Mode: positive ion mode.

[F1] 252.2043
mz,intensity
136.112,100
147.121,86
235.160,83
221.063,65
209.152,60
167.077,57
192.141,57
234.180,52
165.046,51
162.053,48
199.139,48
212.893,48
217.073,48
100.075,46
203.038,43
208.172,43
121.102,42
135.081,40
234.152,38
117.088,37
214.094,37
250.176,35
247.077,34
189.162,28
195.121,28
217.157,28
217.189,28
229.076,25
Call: No formula scored well. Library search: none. Retention 58 s.

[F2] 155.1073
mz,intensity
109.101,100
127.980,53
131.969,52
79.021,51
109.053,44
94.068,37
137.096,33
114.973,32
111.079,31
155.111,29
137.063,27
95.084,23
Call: Tentative composition C9H15O2+. Retention 50 s.

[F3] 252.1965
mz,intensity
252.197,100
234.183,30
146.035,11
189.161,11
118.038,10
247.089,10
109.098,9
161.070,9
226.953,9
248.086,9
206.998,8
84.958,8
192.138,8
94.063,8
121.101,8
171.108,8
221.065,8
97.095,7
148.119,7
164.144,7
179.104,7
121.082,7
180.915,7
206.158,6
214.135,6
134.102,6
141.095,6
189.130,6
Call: Tentative composition C15H26NO2+. Retention 49 s.

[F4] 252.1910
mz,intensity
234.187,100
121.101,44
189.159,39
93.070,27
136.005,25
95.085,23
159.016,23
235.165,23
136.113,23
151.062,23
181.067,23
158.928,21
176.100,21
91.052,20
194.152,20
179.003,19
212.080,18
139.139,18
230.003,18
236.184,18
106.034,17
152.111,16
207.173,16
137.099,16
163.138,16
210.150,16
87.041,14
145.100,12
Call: Neutral losses: NH3 to 235.165. No formula scored well. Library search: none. Retention 69 s.

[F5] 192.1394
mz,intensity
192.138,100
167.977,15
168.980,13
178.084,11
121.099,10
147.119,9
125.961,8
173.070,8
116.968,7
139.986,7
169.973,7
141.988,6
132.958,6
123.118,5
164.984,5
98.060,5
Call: Tentative composition C12H18NO+. A better scan would help confirm this. Retention 37 s.

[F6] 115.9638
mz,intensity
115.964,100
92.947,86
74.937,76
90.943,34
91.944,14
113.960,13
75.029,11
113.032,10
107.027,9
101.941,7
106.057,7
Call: Reads as inorganic or metal-containing ion. Estimated probability 0.80. Retention 34 s.

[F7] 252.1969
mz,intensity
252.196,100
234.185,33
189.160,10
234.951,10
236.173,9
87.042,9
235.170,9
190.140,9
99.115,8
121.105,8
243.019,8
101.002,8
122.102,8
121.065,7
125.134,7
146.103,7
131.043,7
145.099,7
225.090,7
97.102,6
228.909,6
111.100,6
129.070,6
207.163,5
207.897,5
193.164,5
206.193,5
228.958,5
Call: Tentative composition C15H26NO2+. Retention 75 s.

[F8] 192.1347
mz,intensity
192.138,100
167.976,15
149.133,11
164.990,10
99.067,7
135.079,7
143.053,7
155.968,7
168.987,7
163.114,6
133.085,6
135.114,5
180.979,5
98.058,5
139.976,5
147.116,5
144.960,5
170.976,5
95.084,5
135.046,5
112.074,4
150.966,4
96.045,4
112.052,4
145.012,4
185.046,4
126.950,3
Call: No formula scored well. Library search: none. Retention 67 s.

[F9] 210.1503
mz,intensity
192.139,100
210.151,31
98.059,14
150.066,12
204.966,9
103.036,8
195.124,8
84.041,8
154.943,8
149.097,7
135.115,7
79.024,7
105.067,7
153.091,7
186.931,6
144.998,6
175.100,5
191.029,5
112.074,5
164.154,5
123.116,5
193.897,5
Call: Composition C12H20NO2+; not identified further. A better scan would help confirm this. Retention 39 s.

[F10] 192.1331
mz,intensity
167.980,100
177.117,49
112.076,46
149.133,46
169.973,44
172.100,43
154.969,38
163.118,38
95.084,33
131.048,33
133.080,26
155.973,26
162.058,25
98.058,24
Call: No formula scored well. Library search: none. Retention 138 s.

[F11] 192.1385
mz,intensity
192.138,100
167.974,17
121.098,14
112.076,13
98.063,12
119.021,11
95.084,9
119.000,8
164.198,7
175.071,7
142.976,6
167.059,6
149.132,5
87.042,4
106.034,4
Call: Neutral losses: HNCO to 149.132. By mass alone: 149.132 C11H17+, 112.076 C6H10NO+. No formula scored well. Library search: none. Retention 103 s.

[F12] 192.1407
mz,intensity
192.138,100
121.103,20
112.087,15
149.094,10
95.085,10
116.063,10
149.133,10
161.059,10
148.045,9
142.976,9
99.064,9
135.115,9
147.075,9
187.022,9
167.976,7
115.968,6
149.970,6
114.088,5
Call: By mass alone: 149.133 C11H17+. No formula scored well. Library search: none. Retention 65 s.

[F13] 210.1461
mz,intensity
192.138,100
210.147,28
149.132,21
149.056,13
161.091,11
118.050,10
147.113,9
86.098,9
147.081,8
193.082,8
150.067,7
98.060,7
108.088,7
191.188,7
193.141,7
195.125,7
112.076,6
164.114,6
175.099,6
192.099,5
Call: No formula scored well. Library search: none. Retention 118 s.

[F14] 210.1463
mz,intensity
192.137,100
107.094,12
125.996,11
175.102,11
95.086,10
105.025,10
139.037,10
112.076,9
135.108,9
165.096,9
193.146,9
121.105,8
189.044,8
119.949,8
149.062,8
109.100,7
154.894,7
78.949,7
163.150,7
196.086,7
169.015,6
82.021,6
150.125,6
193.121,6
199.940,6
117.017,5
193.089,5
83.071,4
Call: By mass alone: 109.100 C8H13+. No formula scored well. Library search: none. Retention 49 s.

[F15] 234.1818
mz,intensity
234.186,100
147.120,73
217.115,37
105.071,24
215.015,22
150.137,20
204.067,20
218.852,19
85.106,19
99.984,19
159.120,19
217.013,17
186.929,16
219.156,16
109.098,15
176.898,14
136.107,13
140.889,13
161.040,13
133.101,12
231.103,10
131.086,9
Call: No formula scored well. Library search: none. Retention 130 s.

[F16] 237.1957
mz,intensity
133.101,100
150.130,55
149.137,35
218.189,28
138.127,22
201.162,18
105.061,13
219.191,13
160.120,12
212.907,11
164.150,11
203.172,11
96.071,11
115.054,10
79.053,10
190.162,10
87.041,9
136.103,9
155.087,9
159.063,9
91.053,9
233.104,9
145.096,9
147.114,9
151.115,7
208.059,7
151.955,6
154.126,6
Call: Tentative composition C14H25N2O+. Retention 62 s.

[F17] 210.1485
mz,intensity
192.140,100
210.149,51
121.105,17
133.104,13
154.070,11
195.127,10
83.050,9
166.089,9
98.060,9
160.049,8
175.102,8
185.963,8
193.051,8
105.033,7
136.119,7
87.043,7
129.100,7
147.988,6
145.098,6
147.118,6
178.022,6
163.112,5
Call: Composition C12H20NO2+; not identified further. Retention 134 s.

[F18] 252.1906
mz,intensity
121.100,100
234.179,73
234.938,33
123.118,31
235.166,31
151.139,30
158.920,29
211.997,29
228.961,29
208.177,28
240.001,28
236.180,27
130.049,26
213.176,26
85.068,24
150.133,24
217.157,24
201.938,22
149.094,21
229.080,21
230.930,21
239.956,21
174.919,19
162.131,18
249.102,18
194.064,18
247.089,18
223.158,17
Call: Neutral losses: H2O to 234.179. No formula scored well. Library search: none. Retention 39 s.

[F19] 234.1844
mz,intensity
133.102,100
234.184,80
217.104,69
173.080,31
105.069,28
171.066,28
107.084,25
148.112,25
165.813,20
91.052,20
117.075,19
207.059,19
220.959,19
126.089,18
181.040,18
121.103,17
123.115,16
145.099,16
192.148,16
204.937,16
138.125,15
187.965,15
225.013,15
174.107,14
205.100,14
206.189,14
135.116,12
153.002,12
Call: Likely formula C15H23NO ([M+H]+, ion C15H24NO+). Some main peaks are unassigned, so the spectrum may be mixed. Retention 41 s.

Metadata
Study organism: Homo sapiens
Acquired on: maXis
Preparation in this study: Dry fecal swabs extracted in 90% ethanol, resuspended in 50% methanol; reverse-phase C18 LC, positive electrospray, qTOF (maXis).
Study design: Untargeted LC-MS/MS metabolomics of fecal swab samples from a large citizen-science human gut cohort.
Dataset: AmericanGut3K dataset
